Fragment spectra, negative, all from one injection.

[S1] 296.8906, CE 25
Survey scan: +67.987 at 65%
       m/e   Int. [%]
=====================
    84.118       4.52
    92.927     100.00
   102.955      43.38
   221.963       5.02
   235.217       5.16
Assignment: Reads as salt cluster ion (C3H3O6Cl2Na4-). This scan alone may not settle the call. (p = 0.92). Retention time: 20.3 min.

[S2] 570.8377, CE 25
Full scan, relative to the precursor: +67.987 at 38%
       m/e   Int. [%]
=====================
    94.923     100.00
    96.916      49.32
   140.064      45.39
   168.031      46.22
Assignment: Reads as inorganic or metal-containing ion. This scan alone may not settle the call. (p = 0.78). Retention time: 20.3 min.

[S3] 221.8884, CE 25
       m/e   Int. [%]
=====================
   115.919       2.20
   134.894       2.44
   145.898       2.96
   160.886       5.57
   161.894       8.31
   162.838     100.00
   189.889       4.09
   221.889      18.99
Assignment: Reads as inorganic or metal-containing ion. (p = 0.80). Retention time: 20.3 min.

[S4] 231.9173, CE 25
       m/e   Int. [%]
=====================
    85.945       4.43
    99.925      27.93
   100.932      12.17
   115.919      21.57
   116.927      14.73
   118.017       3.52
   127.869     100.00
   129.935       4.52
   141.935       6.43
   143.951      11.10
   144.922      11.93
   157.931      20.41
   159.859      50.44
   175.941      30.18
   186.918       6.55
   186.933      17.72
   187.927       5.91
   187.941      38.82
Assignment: Reads as inorganic or metal-containing ion. (p = 0.80) The spectrum may be mixed. Retention time: 20.3 min.

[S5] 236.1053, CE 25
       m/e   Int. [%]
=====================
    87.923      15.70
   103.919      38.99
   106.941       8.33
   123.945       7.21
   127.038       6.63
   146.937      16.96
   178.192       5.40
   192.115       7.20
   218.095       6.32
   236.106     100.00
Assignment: Reads as inorganic or metal-containing ion. (p = 0.80) The spectrum may be mixed. Retention time: 20.3 min.

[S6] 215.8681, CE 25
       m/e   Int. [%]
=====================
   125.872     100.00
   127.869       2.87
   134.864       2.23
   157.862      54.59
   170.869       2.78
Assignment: Reads as inorganic or metal-containing ion. (p = 0.80). Retention time: 20.3 min.

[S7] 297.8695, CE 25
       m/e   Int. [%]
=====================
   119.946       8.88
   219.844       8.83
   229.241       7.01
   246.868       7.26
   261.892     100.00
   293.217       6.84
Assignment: Reads as inorganic or metal-containing ion. (p = 0.80). Retention time: 20.3 min.

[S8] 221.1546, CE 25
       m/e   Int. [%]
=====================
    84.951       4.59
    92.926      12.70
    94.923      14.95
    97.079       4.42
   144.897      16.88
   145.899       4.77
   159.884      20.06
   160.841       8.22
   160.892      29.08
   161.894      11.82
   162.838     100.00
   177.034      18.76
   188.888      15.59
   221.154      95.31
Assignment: Ion formula C14H21O2-; adduct and structure open. Possibly formed in the source. Much of the strong signal is not assigned to this ion. Retention time: 20.4 min.

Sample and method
Source: Homo sapiens
Mass spectrometer: Thermo Q Exactive Orbitrap
Sample metadata: method: negative ion mode; genotype: STBD1 knockdown (shSTBD1); strain: RCC4; medium: DMEM with 10% fetal bovine serum; extract: methanol-chloroform lipid extraction; material: renal cancer cells
Study: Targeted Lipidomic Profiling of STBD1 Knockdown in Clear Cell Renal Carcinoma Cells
